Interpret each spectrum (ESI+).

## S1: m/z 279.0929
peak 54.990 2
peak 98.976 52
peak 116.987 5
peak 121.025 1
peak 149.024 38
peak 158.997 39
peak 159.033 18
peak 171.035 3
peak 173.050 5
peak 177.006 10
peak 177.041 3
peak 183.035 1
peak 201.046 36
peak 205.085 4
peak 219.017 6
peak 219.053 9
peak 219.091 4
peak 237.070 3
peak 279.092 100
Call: Composition C18H16OP+; not identified further. Much of the strong signal is not assigned to this ion. RT = 4.4 min

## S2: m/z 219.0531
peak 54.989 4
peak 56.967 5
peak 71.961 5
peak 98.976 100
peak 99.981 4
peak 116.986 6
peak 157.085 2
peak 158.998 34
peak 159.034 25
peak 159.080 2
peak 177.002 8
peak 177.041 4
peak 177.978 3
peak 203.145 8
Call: Reads as metal adduct ion. (p = 0.60). RT = 4.5 min

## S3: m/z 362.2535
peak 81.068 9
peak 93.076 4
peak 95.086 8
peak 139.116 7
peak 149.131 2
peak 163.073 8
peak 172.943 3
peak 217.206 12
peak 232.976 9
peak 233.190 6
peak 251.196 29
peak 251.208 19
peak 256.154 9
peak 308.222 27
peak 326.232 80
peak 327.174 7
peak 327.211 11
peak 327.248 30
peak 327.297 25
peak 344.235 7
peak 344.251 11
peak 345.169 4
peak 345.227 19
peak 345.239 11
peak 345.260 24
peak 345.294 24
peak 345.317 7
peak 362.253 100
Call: Ion formula probably C18H36NO6+. RT = 4.5 min

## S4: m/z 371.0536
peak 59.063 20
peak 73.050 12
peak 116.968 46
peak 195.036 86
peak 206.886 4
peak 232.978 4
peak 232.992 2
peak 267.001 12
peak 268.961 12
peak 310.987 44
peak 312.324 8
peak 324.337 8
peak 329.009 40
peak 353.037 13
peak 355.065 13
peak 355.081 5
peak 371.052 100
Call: Reads as siloxane background ion. A better scan would help confirm this. (p = 0.92). RT = 4.5 min

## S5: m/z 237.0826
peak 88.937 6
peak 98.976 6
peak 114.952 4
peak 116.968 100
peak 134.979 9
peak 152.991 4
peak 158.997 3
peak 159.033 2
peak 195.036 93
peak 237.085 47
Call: Probably not a sample metabolite as such: calcium adduct ion, CaC8H21O3S+. (p = 0.93). RT = 4.6 min

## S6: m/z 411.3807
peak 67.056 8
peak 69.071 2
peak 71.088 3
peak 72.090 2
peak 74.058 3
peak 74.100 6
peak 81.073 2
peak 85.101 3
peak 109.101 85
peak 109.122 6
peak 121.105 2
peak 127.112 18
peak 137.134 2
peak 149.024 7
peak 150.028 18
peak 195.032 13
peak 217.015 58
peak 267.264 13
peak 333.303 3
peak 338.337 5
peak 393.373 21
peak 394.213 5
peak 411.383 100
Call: Ion formula probably C26H51O3+. (p = 0.58). RT = 4.6 min.
Annotated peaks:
- m/z 109.101 C8H13+
- m/z 127.112 C8H15O+
- m/z 393.373 C26H49O2+ (loss of H2O)
- m/z 411.383 C26H51O3+ (precursor)

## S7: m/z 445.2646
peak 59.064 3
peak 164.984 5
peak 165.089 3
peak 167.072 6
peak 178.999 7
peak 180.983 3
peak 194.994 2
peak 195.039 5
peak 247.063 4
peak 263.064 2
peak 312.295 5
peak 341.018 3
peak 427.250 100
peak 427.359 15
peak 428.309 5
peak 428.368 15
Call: Ion formula probably C20H37N4O7+. This spectrum alone may not be enough to confirm it. RT = 4.7 min

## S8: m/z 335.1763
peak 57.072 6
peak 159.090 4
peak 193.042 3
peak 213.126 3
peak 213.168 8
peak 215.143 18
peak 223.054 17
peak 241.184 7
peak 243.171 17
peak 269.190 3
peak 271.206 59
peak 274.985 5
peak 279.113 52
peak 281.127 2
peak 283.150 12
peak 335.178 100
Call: Ion formula probably C19H28O3P+. May be an in-source fragment. RT = 4.7 min

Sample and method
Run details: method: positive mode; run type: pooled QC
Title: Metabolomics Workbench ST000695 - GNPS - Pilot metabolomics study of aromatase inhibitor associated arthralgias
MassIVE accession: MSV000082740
